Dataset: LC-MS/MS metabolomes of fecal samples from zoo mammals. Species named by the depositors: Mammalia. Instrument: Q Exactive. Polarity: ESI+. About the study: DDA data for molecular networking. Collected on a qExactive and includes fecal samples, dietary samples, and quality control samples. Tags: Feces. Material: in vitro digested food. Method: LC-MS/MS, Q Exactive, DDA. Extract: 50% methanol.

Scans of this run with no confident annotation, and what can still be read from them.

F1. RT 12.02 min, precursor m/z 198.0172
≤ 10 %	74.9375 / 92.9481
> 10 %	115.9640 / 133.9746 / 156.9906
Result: Likely inorganic or metal-containing ion.

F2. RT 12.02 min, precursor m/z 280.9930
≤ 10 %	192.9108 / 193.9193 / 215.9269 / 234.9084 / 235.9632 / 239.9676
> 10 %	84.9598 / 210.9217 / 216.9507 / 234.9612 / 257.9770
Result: Likely inorganic or metal-containing ion.

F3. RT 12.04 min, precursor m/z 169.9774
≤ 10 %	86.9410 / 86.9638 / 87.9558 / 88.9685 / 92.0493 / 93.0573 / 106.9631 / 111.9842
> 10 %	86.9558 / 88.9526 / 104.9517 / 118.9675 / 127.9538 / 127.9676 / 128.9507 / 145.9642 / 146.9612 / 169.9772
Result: Likely inorganic or metal-containing ion.
